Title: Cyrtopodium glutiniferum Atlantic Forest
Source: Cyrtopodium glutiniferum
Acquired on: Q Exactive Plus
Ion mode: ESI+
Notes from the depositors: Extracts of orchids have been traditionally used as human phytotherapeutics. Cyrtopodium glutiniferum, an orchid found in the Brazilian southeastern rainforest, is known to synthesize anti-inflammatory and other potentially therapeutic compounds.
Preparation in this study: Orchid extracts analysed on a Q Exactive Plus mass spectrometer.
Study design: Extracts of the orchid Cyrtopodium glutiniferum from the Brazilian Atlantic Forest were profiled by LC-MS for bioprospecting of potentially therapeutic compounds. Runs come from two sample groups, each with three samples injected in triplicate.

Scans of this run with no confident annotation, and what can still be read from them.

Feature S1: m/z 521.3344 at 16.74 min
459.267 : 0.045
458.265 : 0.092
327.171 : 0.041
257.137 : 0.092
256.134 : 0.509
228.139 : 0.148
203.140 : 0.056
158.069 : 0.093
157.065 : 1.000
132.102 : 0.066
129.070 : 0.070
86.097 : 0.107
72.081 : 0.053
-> Fragments with one fitting formula: 132.102 C6H14NO2+, 86.097 C5H12N+, 72.081 C4H10N+. Formula: undetermined. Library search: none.

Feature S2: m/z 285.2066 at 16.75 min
267.196 : 0.266 C16H27O3+
245.118 : 1.000
203.180 : 0.267 C15H23+
151.076 : 0.432 C9H11O2+
137.060 : 0.293 C8H9O2+
121.102 : 0.204 C9H13+
121.065 : 0.669 C8H9O+
109.065 : 0.214 C7H9O+
95.086 : 0.213 C7H11+
93.070 : 0.302 C7H9+
81.071 : 0.378 C6H9+
69.071 : 0.235 C5H9+
67.055 : 0.208 C5H7+
57.071 : 0.215 C4H9+
-> Ion formula C16H29O4+; adduct and structure open.

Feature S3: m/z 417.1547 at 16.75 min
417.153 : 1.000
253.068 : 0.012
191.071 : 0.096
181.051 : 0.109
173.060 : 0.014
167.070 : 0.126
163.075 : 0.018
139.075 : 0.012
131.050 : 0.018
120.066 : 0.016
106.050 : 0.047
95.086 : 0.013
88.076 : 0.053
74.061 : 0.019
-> Fragments with one fitting formula: 131.050 C9H7O+, 106.050 C3H8NO3+, 95.086 C7H11+, 88.076 C4H10NO+, 74.061 C3H8NO+. Formula: undetermined. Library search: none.

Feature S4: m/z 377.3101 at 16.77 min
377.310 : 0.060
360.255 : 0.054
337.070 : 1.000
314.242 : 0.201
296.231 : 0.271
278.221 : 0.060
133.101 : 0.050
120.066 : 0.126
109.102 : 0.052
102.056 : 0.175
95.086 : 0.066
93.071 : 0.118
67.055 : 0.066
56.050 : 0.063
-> Ion formula C20H42NO5+; adduct and structure open. The selected precursor is its M+1 isotope peak.

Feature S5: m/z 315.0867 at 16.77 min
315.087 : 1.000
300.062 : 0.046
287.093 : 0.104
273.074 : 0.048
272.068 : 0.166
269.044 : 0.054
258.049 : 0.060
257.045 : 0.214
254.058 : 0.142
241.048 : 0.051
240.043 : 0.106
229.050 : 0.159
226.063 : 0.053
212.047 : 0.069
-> Likely formula C17H14O6 ([M+H]+, ion C17H15O6+).

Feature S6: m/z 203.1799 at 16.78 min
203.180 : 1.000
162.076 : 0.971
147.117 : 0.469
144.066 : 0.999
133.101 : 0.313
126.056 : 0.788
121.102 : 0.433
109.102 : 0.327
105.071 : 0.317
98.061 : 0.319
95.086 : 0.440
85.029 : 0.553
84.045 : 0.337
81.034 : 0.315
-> Ion formula C15H23+; adduct and structure open. Some main peaks are unassigned, so the spectrum may be mixed.

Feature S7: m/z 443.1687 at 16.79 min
443.169 : 1.000 C22H28NaO8+ (precursor)
414.224 : 0.041
380.244 : 0.012
217.080 : 0.052
216.076 : 0.417 C11H13NaO3+•
201.053 : 0.049 C10H10NaO3+
106.050 : 0.023
73.029 : 0.022 C3H5O2+
60.045 : 0.010
-> Tentatively C=CCc1cc(OC)c(OC(CO)C(O)c2cc(OC)c(O)c(OC)c2)c(OC)c1 or a related isomer (C22H28O8, [M+Na]+).
Possible structures for C22H28O8 [M+Na]+ (probability): 25% C=CCc1cc(OC)c(OC(CO)C(O)c2cc(OC)c(O)c(OC)c2)c(OC)c1 | 75% other

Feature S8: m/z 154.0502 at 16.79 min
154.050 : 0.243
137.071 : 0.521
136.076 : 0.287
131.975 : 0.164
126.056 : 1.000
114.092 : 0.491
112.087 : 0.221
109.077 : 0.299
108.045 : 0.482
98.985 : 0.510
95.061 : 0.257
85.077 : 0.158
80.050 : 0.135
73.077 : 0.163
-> Likely formula C7H7NO3 ([M+H]+, ion C7H8NO3+). Some main peaks are unassigned, so the spectrum may be mixed.
